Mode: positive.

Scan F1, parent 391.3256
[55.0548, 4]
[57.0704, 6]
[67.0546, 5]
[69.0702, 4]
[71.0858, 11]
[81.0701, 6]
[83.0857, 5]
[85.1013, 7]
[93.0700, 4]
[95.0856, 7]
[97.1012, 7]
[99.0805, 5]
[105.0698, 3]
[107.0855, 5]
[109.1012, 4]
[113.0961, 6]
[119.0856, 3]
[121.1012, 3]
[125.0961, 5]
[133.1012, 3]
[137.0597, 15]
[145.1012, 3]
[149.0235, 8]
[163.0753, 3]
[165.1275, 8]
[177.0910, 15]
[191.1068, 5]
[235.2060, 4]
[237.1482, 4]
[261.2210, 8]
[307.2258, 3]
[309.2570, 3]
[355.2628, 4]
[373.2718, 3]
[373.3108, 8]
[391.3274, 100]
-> By mass alone: 107.0855 C8H11+, 97.1012 C7H13+, 95.0856 C7H11+, 85.1013 C6H13+, 81.0701 C6H9+, 71.0858 C5H11+, 67.0546 C5H7+, 57.0704 C4H9+. No formula scored well. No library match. Elutes at 327 s.

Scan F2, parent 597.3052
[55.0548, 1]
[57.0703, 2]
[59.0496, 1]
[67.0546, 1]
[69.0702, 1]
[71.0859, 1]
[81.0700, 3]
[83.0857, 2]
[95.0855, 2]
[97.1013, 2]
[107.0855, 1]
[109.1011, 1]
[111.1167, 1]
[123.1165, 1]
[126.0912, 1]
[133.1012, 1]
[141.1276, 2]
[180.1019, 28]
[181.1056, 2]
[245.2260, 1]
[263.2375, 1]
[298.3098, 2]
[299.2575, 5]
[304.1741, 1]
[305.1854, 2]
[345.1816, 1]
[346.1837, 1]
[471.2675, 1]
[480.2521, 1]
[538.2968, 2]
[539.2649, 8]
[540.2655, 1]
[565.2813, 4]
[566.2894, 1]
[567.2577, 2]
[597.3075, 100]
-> Precursor loses CH4O to 565.2813. By mass alone: 109.1011 C8H13+, 97.1013 C7H13+, 95.0855 C7H11+, 83.0857 C6H11+, 81.0700 C6H9+, 71.0859 C5H11+, 57.0703 C4H9+. No formula scored well. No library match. Elutes at 327 s.

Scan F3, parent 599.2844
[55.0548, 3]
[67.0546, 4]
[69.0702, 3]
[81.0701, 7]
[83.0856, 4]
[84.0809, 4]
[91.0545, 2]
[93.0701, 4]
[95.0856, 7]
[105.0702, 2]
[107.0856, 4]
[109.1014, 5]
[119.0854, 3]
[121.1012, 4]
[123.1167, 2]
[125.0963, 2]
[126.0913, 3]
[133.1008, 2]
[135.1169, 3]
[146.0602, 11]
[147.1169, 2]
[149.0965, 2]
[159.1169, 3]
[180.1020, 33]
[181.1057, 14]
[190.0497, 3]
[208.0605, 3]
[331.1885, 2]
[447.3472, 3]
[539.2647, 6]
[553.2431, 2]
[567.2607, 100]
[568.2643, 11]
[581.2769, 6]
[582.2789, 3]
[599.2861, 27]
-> Precursor loses CH4O to 567.2607. Tentative composition C34H39N4O6+. Elutes at 308 s.

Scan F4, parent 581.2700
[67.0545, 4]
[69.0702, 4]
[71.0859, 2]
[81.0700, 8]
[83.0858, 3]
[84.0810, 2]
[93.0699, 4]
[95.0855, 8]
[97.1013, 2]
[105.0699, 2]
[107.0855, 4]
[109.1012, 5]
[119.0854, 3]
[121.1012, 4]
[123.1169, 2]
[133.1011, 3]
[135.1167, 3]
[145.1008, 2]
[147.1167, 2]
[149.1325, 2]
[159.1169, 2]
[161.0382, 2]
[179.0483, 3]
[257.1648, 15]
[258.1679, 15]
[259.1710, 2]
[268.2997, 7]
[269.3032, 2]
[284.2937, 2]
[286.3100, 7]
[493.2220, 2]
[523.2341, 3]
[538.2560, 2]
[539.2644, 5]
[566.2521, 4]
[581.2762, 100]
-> Precursor loses C12H20O10 to 257.1648. By mass alone: 119.0854 C9H11+, 109.1012 C8H13+, 107.0855 C8H11+, 95.0855 C7H11+, 93.0699 C7H9+, 81.0700 C6H9+, 69.0702 C5H9+, 67.0545 C5H7+. No formula scored well. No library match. Elutes at 320 s.

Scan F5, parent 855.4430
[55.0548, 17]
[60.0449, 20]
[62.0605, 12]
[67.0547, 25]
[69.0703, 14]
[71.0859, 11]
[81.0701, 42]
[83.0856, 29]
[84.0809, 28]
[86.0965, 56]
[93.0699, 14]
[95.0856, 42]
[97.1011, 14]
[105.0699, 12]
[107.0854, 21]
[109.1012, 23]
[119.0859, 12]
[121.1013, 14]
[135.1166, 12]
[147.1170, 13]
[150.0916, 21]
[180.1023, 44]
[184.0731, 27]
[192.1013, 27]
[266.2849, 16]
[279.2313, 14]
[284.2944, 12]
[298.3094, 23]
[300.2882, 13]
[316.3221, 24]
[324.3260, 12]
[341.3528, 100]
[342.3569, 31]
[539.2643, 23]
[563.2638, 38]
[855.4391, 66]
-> By mass alone: 109.1012 C8H13+, 107.0854 C8H11+, 95.0856 C7H11+, 86.0965 C5H12N+, 84.0809 C5H10N+, 83.0856 C6H11+, 81.0701 C6H9+, 67.0547 C5H7+. Often a marker: 84.0809 (lysine or pipecolate immonium); isomers are possible. No formula scored well. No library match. Elutes at 314 s.

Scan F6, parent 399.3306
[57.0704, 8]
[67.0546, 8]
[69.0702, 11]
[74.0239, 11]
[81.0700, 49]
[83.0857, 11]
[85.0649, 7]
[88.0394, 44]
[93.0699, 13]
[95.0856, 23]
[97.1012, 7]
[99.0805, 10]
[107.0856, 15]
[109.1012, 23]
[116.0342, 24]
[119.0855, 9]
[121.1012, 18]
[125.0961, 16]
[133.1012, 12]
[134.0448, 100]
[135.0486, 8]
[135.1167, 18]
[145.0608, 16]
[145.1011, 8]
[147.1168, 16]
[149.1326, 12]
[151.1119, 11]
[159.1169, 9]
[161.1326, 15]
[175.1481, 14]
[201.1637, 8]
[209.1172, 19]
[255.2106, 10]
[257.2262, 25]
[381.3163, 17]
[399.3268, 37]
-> By mass alone: 161.1326 C12H17+, 147.1168 C11H15+, 116.0342 C4H6NO3+, 109.1012 C8H13+, 107.0856 C8H11+, 95.0856 C7H11+, 88.0394 C3H6NO2+, 81.0700 C6H9+. No formula scored well. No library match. Elutes at 303 s.

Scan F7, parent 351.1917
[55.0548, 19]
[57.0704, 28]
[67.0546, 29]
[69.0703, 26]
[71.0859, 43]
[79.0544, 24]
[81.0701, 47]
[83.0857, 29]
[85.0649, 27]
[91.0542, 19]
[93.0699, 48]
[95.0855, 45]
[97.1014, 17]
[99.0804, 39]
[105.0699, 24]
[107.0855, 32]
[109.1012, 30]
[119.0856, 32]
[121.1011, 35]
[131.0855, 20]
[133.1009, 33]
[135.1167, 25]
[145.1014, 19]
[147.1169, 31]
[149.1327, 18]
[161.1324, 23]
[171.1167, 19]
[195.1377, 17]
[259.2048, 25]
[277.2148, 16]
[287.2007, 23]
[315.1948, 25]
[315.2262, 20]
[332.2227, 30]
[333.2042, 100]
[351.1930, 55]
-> By mass alone: 147.1169 C11H15+, 133.1009 C10H13+, 119.0856 C9H11+, 107.0855 C8H11+, 95.0855 C7H11+, 93.0699 C7H9+, 81.0701 C6H9+, 71.0859 C5H11+. No formula scored well. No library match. Elutes at 293 s.

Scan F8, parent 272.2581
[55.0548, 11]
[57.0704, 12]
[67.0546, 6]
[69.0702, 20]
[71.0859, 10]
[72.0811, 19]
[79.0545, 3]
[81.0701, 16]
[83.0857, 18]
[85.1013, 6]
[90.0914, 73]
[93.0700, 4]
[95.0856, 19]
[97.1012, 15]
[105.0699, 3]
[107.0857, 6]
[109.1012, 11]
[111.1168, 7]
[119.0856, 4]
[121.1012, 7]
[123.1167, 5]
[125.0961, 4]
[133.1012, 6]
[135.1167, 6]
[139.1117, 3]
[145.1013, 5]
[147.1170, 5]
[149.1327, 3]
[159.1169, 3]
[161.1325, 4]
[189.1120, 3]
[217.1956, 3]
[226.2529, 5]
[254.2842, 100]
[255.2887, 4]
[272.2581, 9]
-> C16H34NO2+; most likely C16H33NO2 as [M+H]+. No structure assigned. Elutes at 310 s.
Possible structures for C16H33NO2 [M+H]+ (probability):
- N-ethyl-N-(2-hydroxyethyl)dodecanamide, CCCCCCCCCCCC(=O)N(CC)CCO 0.06
- N-(4-hydroxybutyl)dodecanamide, CCCCCCCCCCCC(=O)NCCCCO 0.04
- N-(1-hydroxybutan-2-yl)dodecanamide, CCCCCCCCCCCC(=O)NC(CC)CO 0.03
- not listed 0.87

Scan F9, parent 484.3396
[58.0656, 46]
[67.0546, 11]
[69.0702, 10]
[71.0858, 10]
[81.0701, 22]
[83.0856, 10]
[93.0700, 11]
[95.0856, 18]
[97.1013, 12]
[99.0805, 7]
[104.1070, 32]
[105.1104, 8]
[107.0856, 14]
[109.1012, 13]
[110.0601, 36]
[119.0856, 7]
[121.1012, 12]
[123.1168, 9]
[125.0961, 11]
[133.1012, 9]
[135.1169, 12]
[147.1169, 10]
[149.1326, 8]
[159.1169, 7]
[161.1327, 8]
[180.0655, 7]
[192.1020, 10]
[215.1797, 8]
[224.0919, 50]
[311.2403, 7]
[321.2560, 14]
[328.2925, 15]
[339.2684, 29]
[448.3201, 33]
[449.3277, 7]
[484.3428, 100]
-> Precursor loses 2 H2O to 448.3201. Tentative composition C30H46NO4+. This scan alone may not settle the call. Elutes at 317 s.

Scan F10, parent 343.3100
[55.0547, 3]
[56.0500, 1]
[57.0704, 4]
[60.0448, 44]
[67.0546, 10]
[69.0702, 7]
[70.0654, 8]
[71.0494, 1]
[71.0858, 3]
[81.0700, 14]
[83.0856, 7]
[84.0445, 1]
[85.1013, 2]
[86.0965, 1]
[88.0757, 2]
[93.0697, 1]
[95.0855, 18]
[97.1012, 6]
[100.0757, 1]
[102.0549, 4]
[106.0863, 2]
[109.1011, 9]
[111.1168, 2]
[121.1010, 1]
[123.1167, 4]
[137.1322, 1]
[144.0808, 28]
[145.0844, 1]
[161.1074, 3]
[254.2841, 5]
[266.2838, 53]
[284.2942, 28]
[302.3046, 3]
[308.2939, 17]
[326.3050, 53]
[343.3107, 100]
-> By mass alone: 144.0808 C10H10N+, 109.1011 C8H13+, 95.0855 C7H11+, 83.0856 C6H11+, 81.0700 C6H9+, 70.0654 C4H8N+, 67.0546 C5H7+, 60.0448 C2H6NO+. Often a marker: 70.0654 (proline immonium); isomers are possible. No formula scored well. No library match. Elutes at 328 s.

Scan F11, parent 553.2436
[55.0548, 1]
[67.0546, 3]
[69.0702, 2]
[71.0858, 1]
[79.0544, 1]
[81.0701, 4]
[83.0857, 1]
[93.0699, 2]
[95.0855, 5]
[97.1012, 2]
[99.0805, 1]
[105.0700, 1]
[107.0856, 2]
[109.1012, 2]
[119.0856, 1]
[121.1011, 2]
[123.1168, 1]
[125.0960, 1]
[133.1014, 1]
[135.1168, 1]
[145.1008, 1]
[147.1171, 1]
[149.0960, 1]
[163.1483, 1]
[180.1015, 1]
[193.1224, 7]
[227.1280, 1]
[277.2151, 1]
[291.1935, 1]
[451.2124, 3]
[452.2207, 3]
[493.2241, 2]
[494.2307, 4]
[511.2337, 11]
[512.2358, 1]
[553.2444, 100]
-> Precursor loses C2H2O to 511.2337, C2H4O2 to 493.2241. By mass alone: 109.1012 C8H13+, 107.0856 C8H11+, 97.1012 C7H13+, 95.0855 C7H11+, 93.0699 C7H9+, 81.0701 C6H9+, 69.0702 C5H9+, 67.0546 C5H7+. Tentative formulas, best first: C31H37O9+ (100% of fragment height). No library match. Elutes at 317 s.

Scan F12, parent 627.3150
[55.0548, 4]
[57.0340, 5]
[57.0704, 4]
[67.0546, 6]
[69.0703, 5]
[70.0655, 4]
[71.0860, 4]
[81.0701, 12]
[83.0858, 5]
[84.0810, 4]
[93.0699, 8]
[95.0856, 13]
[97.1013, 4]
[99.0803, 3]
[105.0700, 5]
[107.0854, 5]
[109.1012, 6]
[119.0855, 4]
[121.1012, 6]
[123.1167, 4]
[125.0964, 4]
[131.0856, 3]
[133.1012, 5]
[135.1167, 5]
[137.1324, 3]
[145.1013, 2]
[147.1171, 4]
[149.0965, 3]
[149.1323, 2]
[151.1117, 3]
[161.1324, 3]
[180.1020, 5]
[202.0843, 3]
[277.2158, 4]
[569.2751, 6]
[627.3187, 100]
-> By mass alone: 133.1012 C10H13+, 109.1012 C8H13+, 107.0854 C8H11+, 95.0856 C7H11+, 93.0699 C7H9+, 81.0701 C6H9+, 67.0546 C5H7+, 57.0340 C3H5O+. No formula scored well. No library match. Elutes at 324 s.

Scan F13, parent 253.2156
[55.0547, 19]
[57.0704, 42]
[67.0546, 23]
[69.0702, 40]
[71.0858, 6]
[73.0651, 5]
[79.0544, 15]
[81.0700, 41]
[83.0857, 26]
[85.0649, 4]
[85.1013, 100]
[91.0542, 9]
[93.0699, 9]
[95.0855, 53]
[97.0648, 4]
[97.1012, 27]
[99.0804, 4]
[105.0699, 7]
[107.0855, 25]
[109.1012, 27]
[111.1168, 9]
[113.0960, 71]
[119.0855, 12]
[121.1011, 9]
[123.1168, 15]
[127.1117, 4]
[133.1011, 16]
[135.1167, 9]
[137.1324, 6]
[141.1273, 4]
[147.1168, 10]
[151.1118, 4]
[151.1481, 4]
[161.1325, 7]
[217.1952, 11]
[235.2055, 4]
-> Precursor loses 2 H2O to 217.1952. [M+H-H2O]+ of C16H30O3; best candidate, uncertain: 10-keto palmitic acid, CCCCCCC(=O)CCCCCCCCC(=O)O. Class: Fatty Acyls. Elutes at 315 s.
Possible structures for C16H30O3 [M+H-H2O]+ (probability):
- 10-keto palmitic acid, CCCCCCC(=O)CCCCCCCCC(=O)O 0.58
- not listed 0.42

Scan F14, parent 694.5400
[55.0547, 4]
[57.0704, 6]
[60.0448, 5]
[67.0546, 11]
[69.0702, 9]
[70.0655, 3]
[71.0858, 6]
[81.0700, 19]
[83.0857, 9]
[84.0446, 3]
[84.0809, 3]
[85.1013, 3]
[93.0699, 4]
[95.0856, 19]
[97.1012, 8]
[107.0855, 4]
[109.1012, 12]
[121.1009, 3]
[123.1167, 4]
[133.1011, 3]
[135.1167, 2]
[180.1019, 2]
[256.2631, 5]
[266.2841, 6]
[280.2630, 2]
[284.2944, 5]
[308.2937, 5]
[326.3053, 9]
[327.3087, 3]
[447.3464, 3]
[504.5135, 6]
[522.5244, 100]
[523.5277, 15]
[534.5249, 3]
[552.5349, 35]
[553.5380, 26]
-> By mass alone: 109.1012 C8H13+, 97.1012 C7H13+, 95.0856 C7H11+, 83.0857 C6H11+, 81.0700 C6H9+, 69.0702 C5H9+, 67.0546 C5H7+, 57.0704 C4H9+. Tentative formulas, best first: C44H72NO5+ (100% of fragment height); C37H77NO8P+ (100% of fragment height). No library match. Elutes at 333 s.

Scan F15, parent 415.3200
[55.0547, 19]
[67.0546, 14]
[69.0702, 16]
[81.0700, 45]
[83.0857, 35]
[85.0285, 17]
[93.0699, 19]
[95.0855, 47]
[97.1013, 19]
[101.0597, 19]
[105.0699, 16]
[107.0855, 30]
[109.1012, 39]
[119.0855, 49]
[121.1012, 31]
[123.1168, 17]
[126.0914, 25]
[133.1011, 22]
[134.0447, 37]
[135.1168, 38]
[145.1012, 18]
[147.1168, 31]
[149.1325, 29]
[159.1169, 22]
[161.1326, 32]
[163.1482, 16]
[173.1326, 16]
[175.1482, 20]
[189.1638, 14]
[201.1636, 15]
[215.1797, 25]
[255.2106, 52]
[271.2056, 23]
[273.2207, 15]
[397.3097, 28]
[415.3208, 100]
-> Precursor loses H2O to 397.3097. The ion is C27H43O3+. This scan alone may not settle the call. Elutes at 306 s.

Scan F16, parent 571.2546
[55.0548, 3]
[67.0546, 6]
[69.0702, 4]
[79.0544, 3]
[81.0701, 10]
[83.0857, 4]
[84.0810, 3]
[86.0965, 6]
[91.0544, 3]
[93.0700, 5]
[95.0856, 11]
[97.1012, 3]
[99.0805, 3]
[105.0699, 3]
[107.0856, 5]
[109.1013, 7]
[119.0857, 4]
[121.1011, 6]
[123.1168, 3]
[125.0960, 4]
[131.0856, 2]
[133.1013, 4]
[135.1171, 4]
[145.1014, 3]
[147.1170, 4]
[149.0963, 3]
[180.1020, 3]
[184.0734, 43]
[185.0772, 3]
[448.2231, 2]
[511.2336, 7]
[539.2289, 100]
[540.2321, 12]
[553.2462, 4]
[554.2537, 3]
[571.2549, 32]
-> Precursor loses CH4O to 539.2289. By mass alone: 109.1013 C8H13+, 107.0856 C8H11+, 95.0856 C7H11+, 93.0700 C7H9+, 81.0701 C6H9+, 67.0546 C5H7+. Tentative formulas, best first: C31H39O10+ (96% of fragment height). The first would be C31H38O10 as [M+H]+. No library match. Elutes at 304 s.

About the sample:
Source: Homo sapiens
Mass spectrometer: Q Exactive
Material: feces
Clinical group: healthy
Extract: ethanol-water (9:1)
Method: C18 positive ESI, Q Exactive
Title: Amerindians UrbanizationGradient
